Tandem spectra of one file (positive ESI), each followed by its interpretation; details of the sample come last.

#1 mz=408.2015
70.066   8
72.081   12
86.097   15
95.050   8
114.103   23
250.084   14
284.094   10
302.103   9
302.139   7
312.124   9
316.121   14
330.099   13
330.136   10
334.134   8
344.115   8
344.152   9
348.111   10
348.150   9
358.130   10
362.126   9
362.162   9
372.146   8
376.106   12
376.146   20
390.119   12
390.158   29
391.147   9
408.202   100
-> Small ions: 114.103 C5H12N3+, 95.050 C6H7O+, 86.097 C5H12N+, 72.081 C4H10N+. Possible markers: 86.097 (leucine or isoleucine immonium). Formula: undetermined. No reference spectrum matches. tR 4.3 min.

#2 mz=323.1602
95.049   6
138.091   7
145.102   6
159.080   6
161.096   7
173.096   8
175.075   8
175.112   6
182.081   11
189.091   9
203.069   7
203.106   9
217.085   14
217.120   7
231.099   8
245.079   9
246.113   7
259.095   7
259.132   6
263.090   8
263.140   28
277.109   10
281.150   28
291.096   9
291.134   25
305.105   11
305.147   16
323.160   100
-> Likely formula C16H22N2O5 ([M+H]+, ion C16H23N2O5+). Likely class: Carboxylic acids and derivatives. This scan alone may not settle the call. tR 4.5 min.
Structure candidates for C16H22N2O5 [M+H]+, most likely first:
COC(=O)C(N)CCC(=O)NC(Cc1ccccc1)C(=O)OC (in silico): 0.17
something else: 0.83
Annotated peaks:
95.049 C6H7O+
138.091 C8H12NO+
145.102 C11H13+
159.080 C11H11O+
161.096 C11H13O+
173.096 C12H13O+
175.075 C11H11O2+
175.112 C12H15O+
182.081 C9H12NO3+
231.099 C9H15N2O5+
246.113 C14H16NO3+
263.140 C14H19N2O3+
281.150 C14H21N2O4+
323.160 C16H23N2O5+ precursor

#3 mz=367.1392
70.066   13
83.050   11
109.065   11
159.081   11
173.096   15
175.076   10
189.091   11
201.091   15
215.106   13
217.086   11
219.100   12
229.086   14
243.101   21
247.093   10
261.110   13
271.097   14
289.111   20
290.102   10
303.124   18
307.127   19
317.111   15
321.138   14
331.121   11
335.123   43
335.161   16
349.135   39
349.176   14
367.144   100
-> Mass differences fit CH2O2 + H2O to 303.124. Small ions: 173.096 C12H13O+, 159.081 C11H11O+, 109.065 C7H9O+, 83.050 C5H7O+. Formula: undetermined. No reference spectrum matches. tR 4.2 min.

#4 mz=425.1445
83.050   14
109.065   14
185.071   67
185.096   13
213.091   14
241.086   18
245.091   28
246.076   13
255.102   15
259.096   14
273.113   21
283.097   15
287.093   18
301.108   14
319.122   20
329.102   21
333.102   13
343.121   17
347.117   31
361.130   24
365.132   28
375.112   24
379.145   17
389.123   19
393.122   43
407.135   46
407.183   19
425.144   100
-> Mass differences fit H2O to 407.135, CH2O2 + H2O to 361.130. Small ions: 109.065 C7H9O+, 83.050 C5H7O+. Formula: undetermined. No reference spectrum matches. tR 4.3 min.

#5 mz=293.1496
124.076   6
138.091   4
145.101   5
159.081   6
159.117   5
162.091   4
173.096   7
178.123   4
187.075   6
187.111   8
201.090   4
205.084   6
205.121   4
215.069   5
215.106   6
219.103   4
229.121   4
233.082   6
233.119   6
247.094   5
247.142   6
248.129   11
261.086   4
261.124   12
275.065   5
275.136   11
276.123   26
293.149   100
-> Ion formula probably C15H21N2O4+. This scan alone may not settle the call. tR 4.4 min.
Annotated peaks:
124.076 C7H10NO+
138.091 C8H12NO+
145.101 C11H13+
159.081 C11H11O+
159.117 C12H15+
162.091 C10H12NO+
173.096 C12H13O+
178.123 C11H16NO+
187.075 C12H11O2+
219.103 C13H15O3+
233.082 C13H13O4+
233.119 C14H17O3+
248.129 C14H18NO3+
261.124 C14H17N2O3+
276.123 C15H18NO4+
293.149 C15H21N2O4+ precursor

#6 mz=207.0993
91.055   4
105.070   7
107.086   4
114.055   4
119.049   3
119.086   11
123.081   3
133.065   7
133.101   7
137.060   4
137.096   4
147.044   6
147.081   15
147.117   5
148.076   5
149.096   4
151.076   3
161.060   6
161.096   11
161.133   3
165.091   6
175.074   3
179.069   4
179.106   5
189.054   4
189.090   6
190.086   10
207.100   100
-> Likely formula C10H16O3 ([M+Na]+, ion C10H16NaO3+). This scan alone may not settle the call. tR 4.4 min.
Annotated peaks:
91.055 C7H7+
105.070 C8H9+
107.086 C8H11+
119.049 C8H7O+
119.086 C9H11+
123.081 C8H11O+
133.065 C9H9O+
133.101 C10H13+
137.060 C8H9O2+
137.096 C9H13O+
147.081 C10H11O+
149.096 C10H13O+
151.076 C9H11O2+
165.091 C10H13O2+
175.074 C9H12NaO2+
179.069 C8H12NaO3+
189.090 C10H14NaO2+
207.100 C10H16NaO3+ precursor

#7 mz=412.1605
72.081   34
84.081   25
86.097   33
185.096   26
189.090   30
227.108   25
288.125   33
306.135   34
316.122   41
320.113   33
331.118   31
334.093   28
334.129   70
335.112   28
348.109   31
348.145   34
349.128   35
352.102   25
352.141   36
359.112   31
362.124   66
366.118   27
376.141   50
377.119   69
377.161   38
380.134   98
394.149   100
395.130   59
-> Ion formula probably C19H26NO9+. tR 4.5 min.

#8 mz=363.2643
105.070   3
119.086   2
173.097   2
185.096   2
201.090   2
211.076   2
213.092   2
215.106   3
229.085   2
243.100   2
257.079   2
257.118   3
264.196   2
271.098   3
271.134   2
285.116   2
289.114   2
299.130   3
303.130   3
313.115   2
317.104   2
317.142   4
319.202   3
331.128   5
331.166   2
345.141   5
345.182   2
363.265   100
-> Small ions: 119.086 C9H11+, 105.070 C8H9+. Formula: undetermined. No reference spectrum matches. tR 4.2 min.

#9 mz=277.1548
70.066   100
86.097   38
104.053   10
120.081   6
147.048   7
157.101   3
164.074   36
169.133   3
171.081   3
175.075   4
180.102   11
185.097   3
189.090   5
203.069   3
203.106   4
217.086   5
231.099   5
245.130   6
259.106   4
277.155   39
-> Tentatively COC(=O)C(Cc1ccccc1)NC(=O)C1CCCN1 or a related isomer (C15H20N2O3, [M+H]+). Likely class: Carboxylic acids and derivatives. tR 4.3 min.
Structure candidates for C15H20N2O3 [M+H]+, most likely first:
COC(=O)C(Cc1ccccc1)NC(=O)C1CCCN1: 0.37
something else: 0.63
Annotated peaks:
70.066 C4H8N+
86.097 C5H12N+
120.081 C8H10N+
180.102 C10H14NO2+
217.086 C13H13O3+
245.130 C14H17N2O2+
277.155 C15H21N2O3+ precursor

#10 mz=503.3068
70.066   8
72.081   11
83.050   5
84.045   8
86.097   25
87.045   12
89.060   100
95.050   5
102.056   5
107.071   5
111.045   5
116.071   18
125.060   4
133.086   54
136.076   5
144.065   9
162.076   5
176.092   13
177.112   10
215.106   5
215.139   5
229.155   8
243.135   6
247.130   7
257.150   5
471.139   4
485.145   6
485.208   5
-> Small ions: 136.076 C8H10NO+, 133.086 C6H13O3+, 116.071 C5H10NO2+, 107.071 C4H11O3+, 102.056 C4H8NO2+, 95.050 C6H7O+, 89.060 C4H9O2+, 87.045 C4H7O2+, 86.097 C5H12N+, 84.045 C4H6NO+, 83.050 C5H7O+, 72.081 C4H10N+. Possible markers: 133.086 (polyethylene glycol unit), 89.060 (polyethylene glycol unit), 86.097 (leucine or isoleucine immonium). Formula: undetermined. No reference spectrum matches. tR 4.4 min.

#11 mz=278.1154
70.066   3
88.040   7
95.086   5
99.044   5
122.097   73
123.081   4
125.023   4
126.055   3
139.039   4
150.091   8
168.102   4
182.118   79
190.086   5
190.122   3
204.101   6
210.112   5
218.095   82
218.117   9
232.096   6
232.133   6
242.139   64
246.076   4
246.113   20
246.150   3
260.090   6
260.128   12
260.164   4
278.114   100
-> Mass differences fit C2H4O2 to 218.095. Tentative formulas, best first: C11H21NO5P+ (50% of fragment height); C12H21ClNO4+ (58% of fragment height). The first would be C11H20NO5P as [M+H]+. Under C11H21NO5P+: assigned ions: 218.095 C9H17NO3P+, 190.086 C11H12NO2+, 182.118 C10H16NO2+, 168.102 C9H14NO2+, 150.091 C9H12NO+, 123.081 C8H11O+, 122.097 C8H12N+, 99.044 C5H7O2+, 95.086 C7H11+, 88.040 C3H6NO2+, 70.066 C4H8N+. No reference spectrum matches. tR 4.3 min.

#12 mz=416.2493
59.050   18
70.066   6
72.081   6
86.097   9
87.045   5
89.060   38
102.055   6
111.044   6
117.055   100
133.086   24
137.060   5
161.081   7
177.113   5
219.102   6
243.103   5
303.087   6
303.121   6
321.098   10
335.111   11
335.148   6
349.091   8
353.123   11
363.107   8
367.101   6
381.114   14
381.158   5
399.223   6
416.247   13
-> Tentatively COC(=O)COCCOCCOCCOCCOCCOCCOCCO or a related isomer (C17H34O10, [M+NH4]+). Likely class: Carboxylic acids and derivatives. tR 4.4 min.
Structure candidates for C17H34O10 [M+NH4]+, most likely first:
COC(=O)COCCOCCOCCOCCOCCOCCOCCO: 0.38
something else: 0.62
Annotated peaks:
59.050 C3H7O+
87.045 C4H7O2+
89.060 C4H9O2+
111.044 C6H7O2+
117.055 C5H9O3+
133.086 C6H13O3+
137.060 C8H9O2+
161.081 C7H13O4+
177.113 C8H17O4+
219.102 C13H15O3+
399.223 C17H35O10+
416.247 C17H38NO10+ precursor

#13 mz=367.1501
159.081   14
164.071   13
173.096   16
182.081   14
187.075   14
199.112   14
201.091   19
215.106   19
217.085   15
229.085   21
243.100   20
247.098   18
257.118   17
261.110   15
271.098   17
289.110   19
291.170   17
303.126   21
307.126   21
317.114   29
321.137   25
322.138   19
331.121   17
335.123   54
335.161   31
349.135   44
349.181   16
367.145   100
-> Mass differences fit C8H13NO5 to 164.071. Small ions: 159.081 C11H11O+. Formula: undetermined. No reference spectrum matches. tR 4.4 min.

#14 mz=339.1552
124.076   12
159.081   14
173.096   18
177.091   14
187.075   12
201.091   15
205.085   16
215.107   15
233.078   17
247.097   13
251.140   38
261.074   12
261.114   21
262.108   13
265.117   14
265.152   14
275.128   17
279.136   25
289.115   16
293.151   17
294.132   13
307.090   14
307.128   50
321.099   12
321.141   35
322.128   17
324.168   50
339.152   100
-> Ion formula probably C16H23N2O6+. This scan alone may not settle the call. tR 4.2 min.

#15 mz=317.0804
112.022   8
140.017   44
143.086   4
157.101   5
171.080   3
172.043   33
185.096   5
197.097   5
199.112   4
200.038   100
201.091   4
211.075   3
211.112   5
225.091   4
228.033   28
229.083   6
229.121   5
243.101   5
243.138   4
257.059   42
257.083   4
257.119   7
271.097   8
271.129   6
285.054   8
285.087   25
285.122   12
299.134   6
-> Likely formula C12H16N2O6S ([M+H]+, ion C12H17N2O6S+). Likely class: Carboxylic acids and derivatives. tR 4.4 min.
Annotated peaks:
112.022 C5H6NS+
140.017 C6H6NOS+
157.101 C12H13+
172.043 C7H10NO2S+
200.038 C8H10NO3S+
228.033 C9H10NO4S+
229.083 C9H13N2O5+
257.059 C10H13N2O4S+

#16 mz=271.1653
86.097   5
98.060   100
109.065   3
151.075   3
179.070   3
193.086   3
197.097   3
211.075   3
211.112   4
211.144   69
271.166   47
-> Ion formula probably C13H23N2O4+. Likely class: Carboxylic acids and derivatives. tR 4.4 min.
Annotated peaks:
86.097 C5H12N+
98.060 C5H8NO+
211.144 C11H19N2O2+
271.166 C13H23N2O4+ precursor

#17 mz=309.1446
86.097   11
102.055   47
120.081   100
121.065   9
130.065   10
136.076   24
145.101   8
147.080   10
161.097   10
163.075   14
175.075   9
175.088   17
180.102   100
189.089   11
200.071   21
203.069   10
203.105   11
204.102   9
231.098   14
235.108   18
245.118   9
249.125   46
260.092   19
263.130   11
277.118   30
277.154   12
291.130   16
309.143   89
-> Mass differences fit CH4O to 277.118, C2H4O2 to 249.125, C6H6 to 231.098, C5H7NO3 to 180.102. Tentative formulas, best first: C15H21N2O5+ (47% of fragment height). The first would be C15H20N2O5 as [M+H]+. Under C15H21N2O5+: fragment formulas: 260.092 C14H14NO4+, 249.125 C13H17N2O3+, 235.108 C12H15N2O3+, 231.098 C9H15N2O5+, 204.102 C12H14NO2+, 200.071 C12H10NO2+, 180.102 C10H14NO2+, 175.075 C11H11O2+, 163.075 C10H11O2+, 161.097 C11H13O+, 147.080 C10H11O+, 145.101 C11H13+, 136.076 C8H10NO+, 130.065 C9H8N+, 121.065 C8H9O+, 120.081 C8H10N+, 102.055 C4H8NO2+, 86.097 C5H12N+. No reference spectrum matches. tR 4.5 min.

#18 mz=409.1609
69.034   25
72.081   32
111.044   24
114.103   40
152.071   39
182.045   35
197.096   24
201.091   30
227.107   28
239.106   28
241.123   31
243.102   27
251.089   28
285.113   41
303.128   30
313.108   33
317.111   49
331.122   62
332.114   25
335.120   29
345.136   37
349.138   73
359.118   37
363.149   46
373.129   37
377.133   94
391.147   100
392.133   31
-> Small ions: 152.071 C8H10NO2+, 114.103 C5H12N3+, 111.044 C6H7O2+, 72.081 C4H10N+, 69.034 C4H5O+. Formula: undetermined. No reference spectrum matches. tR 4.2 min.

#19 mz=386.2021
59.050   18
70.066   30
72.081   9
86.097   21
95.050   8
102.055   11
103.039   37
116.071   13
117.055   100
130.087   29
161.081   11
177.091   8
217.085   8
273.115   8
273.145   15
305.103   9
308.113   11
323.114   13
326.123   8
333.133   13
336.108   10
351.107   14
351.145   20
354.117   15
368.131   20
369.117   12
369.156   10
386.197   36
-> Ion formula probably C15H32NO10+. tR 4.3 min.
Annotated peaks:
59.050 C3H7O+
95.050 C6H7O+
103.039 C4H7O3+
117.055 C5H9O3+
161.081 C7H13O4+
177.091 C11H13O2+

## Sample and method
Source given for the study: dissolved organic matter
Mass spectrometer: Q Exactive Plus
Preparation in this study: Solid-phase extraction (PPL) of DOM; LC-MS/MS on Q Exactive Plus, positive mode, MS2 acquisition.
Material: dissolved organic matter, PPL extract
Data set: NIOZ data for DOM interlaboratory study
